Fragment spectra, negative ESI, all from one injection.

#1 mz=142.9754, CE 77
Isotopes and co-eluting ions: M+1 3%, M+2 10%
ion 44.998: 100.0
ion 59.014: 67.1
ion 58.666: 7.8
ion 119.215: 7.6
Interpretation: Likely salt cluster ion: C3H4O4K-. Estimated probability 0.97. Observed at 8.3 min.

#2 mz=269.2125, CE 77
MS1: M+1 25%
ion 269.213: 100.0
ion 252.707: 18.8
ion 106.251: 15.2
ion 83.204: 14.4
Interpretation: Ion formula probably C16H29O3-. A better scan would help confirm this. Observed at 8.3 min.

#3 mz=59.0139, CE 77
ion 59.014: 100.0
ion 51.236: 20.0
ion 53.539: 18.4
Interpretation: Ion formula C2H3O2-; adduct and structure open. A better scan would help confirm this. Observed at 8.3 min.

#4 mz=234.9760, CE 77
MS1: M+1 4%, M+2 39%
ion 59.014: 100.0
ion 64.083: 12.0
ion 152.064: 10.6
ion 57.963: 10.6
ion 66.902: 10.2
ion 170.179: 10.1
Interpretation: Reads as inorganic or metal-containing ion. A better scan would help confirm this. Estimated probability 0.78. Observed at 8.3 min.

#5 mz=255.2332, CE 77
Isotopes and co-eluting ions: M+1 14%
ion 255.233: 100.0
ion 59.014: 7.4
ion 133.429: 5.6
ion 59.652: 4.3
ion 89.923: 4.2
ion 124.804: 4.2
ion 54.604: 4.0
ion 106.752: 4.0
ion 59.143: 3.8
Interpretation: Ion formula C16H31O2-; adduct and structure open. A better scan would help confirm this. Observed at 8.3 min.

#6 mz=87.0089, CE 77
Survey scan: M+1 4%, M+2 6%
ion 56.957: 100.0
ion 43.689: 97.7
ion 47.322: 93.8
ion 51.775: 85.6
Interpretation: Ion formula probably C3H3O3-. A better scan would help confirm this. Some main peaks are unassigned, so the spectrum may be mixed. Observed at 8.3 min.

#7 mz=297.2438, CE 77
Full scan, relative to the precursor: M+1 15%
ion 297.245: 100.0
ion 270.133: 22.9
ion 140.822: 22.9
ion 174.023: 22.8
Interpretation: Ion formula probably C18H33O3-. Observed at 8.4 min.

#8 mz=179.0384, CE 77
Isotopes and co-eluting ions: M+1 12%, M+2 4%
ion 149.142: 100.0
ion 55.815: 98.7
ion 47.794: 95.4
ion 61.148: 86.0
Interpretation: Ion formula probably C6H11O4S-. This ion alone may not settle the call. Some main peaks are unassigned, so the spectrum may be mixed. Observed at 8.4 min.

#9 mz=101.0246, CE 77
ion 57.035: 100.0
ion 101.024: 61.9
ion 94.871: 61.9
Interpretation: Ion C4H5O3-, likely [M-H]- of C4H6O3; structure open. Estimated probability 0.84. Observed at 8.4 min.
Structure candidates for C4H6O3 [M-H]-, most likely first: Acetoacetic acid, CC(=O)CC(=O)O, p=16%; Succinic acid semialdehyde, O=CCCC(=O)O, p=10%; 2-hydroxy-2-butenoic acid, CC=C(O)C(=O)O, p=9%; Methylmalonic acid semialdehyde, CC(C=O)C(=O)O, p=8%; other, p=57%

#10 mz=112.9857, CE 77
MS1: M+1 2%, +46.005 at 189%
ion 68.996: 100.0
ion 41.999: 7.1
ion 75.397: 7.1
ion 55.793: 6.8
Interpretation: [M-H]- of C2HF3O2; best candidate, uncertain: Trifluoroacetic acid, O=C(O)C(F)(F)F. Likely class: Carboxylic acids and derivatives. Estimated probability 0.52. Observed at 8.4 min.
Structure candidates for C2HF3O2 [M-H]-, most likely first: Trifluoroacetic acid, O=C(O)C(F)(F)F, p=52%; other, p=48%

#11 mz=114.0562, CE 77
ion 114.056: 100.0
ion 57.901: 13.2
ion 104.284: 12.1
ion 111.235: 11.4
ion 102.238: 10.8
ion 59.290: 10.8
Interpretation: Ion formula C5H8NO2-; adduct and structure open. A better scan would help confirm this. Observed at 8.4 min.

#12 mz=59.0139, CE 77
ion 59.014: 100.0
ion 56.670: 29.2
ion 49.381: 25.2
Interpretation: Ion formula C2H3O2-; adduct and structure open. A better scan would help confirm this. Observed at 8.4 min.

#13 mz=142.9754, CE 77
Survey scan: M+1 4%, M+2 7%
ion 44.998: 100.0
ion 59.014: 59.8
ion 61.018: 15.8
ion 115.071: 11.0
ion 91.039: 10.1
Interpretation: Likely salt cluster ion: C3H4O4K-. Estimated probability 0.97. Observed at 8.4 min.

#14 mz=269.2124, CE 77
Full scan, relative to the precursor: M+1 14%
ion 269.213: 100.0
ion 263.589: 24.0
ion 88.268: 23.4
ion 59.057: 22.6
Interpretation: Ion formula probably C16H29O3-. A better scan would help confirm this. Observed at 8.4 min.

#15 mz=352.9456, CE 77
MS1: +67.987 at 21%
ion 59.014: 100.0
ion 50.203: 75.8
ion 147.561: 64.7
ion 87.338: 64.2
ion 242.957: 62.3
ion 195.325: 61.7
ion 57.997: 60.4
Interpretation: Ion formula probably C9H5O13S-. A better scan would help confirm this. Some main peaks are unassigned, so the spectrum may be mixed. Observed at 8.4 min.

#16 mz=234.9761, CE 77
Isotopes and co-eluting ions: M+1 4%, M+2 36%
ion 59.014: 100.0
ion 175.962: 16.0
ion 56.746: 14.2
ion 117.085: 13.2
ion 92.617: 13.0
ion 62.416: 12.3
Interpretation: Reads as inorganic or metal-containing ion. A better scan would help confirm this. Estimated probability 0.78. Observed at 8.4 min.

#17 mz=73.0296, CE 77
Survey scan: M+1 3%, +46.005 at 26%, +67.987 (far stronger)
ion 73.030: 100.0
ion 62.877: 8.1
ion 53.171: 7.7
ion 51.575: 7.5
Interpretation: Ion formula C3H5O2-; adduct and structure open. A better scan would help confirm this. Observed at 8.4 min.

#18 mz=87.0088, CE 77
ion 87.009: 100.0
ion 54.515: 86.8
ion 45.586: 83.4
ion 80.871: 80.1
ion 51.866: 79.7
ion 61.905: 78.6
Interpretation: Ion formula probably C3H3O3-. A better scan would help confirm this. Some main peaks are unassigned, so the spectrum may be mixed. Observed at 8.4 min.

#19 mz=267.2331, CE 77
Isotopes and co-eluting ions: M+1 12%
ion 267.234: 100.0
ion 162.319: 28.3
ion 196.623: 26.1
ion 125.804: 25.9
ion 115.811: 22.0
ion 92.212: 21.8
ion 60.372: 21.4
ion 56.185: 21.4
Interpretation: Ion formula probably C17H31O2-. A better scan would help confirm this. Some main peaks are unassigned, so the spectrum may be mixed. Observed at 8.4 min.

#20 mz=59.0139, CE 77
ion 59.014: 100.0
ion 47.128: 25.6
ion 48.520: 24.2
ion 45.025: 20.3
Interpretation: Ion formula C2H3O2-; adduct and structure open. A better scan would help confirm this. Observed at 8.4 min.

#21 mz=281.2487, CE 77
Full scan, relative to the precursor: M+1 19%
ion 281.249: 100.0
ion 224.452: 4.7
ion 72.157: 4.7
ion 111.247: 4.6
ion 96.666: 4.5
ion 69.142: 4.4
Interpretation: Ion formula C18H33O2-; adduct and structure open. A better scan would help confirm this. Observed at 8.4 min.

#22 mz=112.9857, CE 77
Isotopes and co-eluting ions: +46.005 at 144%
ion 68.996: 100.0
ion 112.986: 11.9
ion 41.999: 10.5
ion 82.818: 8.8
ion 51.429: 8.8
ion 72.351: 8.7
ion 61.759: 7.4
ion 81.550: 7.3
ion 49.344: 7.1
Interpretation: [M-H]- of C2HF3O2; best candidate, uncertain: Trifluoroacetic acid, O=C(O)C(F)(F)F. Likely class: Carboxylic acids and derivatives. Estimated probability 0.52. Observed at 8.4 min.
Structure candidates for C2HF3O2 [M-H]-, most likely first: Trifluoroacetic acid, O=C(O)C(F)(F)F, p=52%; other, p=48%

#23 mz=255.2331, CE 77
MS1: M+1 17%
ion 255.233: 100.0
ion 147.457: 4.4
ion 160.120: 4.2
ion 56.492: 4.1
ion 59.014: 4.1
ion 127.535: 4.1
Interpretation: Ion formula probably C16H31O2-. A better scan would help confirm this. Observed at 8.4 min.

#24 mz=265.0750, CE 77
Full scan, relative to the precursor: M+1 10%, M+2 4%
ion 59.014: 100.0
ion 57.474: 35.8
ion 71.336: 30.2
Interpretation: Ion formula probably C10H17O6S-. A better scan would help confirm this. Estimated probability 0.83. Observed at 8.4 min.

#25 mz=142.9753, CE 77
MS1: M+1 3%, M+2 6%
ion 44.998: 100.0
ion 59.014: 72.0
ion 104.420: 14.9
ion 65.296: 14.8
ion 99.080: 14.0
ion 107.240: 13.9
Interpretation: Likely salt cluster ion: C3H4O4K-. Estimated probability 0.97. Observed at 8.4 min.

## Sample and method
Species: Escherichia coli
Acquired on: Thermo Orbitrap Exploris 240
Material: bacterial cell pellet
Strain: clinical isolate
Time: 2 h
Treatment: untreated growth control
Title: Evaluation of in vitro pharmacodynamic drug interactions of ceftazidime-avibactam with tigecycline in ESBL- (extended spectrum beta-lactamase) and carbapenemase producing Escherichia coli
